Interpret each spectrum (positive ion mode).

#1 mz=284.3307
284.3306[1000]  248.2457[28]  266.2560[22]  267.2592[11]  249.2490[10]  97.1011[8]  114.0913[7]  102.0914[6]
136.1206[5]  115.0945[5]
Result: Best ion formula, uncertain: C19H42N+. This scan alone may not settle the call. tR 2192 s.

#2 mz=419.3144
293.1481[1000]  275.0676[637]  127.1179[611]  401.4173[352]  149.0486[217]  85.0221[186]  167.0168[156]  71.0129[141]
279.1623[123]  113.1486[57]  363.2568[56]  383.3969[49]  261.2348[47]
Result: The ion is C26H43O4+. This scan alone may not settle the call. Some main peaks are unassigned, so the spectrum may be mixed. tR 2195 s.

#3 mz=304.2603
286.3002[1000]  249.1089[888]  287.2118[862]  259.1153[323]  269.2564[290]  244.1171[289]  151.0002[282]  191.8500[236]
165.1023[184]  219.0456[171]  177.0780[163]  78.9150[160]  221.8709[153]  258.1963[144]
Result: Best ion formula, uncertain: C18H35NNaO+. This ion alone may not settle the call. Some main peaks are unassigned, so the spectrum may be mixed. tR 2197 s.

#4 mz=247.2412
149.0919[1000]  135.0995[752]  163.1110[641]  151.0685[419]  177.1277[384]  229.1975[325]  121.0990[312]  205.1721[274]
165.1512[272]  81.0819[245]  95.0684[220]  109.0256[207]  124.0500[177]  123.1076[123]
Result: The ion is C18H31+. This scan alone may not settle the call. Some main peaks are unassigned, so the spectrum may be mixed. tR 2198 s.

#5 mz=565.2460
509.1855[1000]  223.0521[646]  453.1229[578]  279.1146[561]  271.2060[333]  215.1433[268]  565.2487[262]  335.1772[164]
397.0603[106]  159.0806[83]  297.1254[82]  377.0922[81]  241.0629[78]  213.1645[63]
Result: Fragment formulas: 509.1855 C25H35O7P2+, 453.1229 C21H27O7P2+, 279.1146 C15H20O3P+, 271.2060 C19H27O+, 223.0521 C11H12O3P+, 215.1433 C15H19O+. Best ion formula, uncertain: C29H43O7P2+. tR 2209 s.

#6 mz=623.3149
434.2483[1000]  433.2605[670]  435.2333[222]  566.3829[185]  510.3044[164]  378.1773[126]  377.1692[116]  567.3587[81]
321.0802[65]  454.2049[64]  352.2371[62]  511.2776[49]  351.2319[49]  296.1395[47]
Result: Best ion formula, uncertain: C33H51O7P2+. The selected precursor is its M+2 isotope peak. tR 2210 s.

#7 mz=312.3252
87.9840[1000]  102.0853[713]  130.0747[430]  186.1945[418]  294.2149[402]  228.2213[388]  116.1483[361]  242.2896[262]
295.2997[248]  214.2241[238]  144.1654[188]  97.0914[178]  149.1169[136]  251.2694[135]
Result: Best ion formula, uncertain: C20H42NO+. tR 2217 s.

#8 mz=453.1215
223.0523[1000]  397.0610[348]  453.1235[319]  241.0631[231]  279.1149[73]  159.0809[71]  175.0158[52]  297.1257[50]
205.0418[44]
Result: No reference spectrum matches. Formula candidates: C21H27O7P2+ 0.32. Losses from the precursor: C4H8 to 397.0610. tR 2222 s.

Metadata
Source: Homo sapiens
Instrument: LTQ Orbitrap Velos
Sample: method: lipidomics, positive mode; treatment: MERS-CoV delta16 mutant infection; time: 12 hours; material: Calu-3 2B4 cells
Data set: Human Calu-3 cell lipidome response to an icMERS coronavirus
